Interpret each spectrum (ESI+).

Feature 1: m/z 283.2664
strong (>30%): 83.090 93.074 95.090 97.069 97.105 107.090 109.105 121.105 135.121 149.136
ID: Ion formula probably C18H35O2+. A better scan would help confirm this. Much of the strong signal is not assigned to this ion. Eluted at 7.2 min.

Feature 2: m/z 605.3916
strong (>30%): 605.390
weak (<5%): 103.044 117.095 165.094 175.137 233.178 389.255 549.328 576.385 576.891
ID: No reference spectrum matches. No formula scored well. Mass differences fit C4H8 to 549.328. Eluted at 7.7 min.

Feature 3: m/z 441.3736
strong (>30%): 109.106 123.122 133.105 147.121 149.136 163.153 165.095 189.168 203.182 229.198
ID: Ion formula C30H49O2+; adduct and structure open. A better scan would help confirm this. Much of the strong signal is not assigned to this ion. Eluted at 7.6 min.

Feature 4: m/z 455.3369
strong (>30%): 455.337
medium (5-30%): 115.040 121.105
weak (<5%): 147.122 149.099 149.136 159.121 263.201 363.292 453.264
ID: Ion formula C24H48NaO6+; adduct and structure open. A better scan would help confirm this. Eluted at 7.3 min.

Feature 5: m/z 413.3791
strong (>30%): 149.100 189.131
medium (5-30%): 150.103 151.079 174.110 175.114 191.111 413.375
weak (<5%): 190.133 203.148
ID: Ion formula probably C29H49O+. A better scan would help confirm this. Much of the strong signal is not assigned to this ion. Eluted at 8.0 min.

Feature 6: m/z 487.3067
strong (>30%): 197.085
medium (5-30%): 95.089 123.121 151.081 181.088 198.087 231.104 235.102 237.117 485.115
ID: Ion formula C29H43O6+; adduct and structure open. A better scan would help confirm this. Much of the strong signal is not assigned to this ion. Eluted at 7.9 min.

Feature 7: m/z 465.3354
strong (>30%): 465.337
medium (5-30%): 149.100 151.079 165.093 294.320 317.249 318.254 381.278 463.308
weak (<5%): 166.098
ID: Ion formula probably C29H46NaO3+. Another ion of the same compound would help confirm this. Eluted at 7.3 min.

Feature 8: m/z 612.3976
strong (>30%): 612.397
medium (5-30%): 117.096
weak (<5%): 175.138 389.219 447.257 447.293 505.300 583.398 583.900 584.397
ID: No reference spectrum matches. No formula scored well. Eluted at 8.0 min.

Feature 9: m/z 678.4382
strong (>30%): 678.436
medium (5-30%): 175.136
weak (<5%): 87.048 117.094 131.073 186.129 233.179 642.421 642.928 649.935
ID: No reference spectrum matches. No formula scored well. Mass differences fit 2 H2O to 642.421. Eluted at 7.9 min.

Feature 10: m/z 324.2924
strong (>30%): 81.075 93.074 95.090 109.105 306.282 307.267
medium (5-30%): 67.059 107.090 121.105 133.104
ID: Ion formula probably C20H38NO2+. A better scan would help confirm this. Much of the strong signal is not assigned to this ion. Eluted at 7.2 min.

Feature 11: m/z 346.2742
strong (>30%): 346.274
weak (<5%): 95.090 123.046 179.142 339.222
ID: Ion formula probably C22H36NO2+. A better scan would help confirm this. Eluted at 7.2 min.

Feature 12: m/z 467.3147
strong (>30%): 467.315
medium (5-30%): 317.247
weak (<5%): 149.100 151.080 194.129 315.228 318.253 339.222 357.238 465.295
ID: Ion formula probably C28H44NaO4+. A better scan would help confirm this. Confidence 0.76. Eluted at 7.2 min.
Assigned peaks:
  467.315 C28H44NaO4+ (precursor)
  315.228 C19H32NaO2+

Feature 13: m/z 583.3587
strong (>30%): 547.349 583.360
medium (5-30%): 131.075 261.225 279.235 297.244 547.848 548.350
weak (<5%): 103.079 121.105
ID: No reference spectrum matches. No formula scored well. Eluted at 7.4 min.

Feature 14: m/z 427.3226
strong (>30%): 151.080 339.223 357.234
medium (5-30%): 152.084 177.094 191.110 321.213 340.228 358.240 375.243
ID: Ion formula probably C28H43O3+. Much of the strong signal is not assigned to this ion. Eluted at 7.3 min.

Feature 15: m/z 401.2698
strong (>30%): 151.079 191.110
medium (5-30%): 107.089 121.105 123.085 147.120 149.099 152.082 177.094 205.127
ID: Ion formula probably C25H37O4+. Much of the strong signal is not assigned to this ion. Eluted at 7.1 min.

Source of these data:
Organism or sample type: Mus musculus
MS platform: impact
Sample metadata: infection phase: post; time: day 21 post-infection; treatment: Trypanosoma cruzi infection (CL+Luc); latitude and longitude as deposited: 32.84 N, 117.26 W; extract: 50% methanol; material: feces; method: LC-MS C18 positive ESI, maXis Impact; health: Chagas disease (infected)
Repository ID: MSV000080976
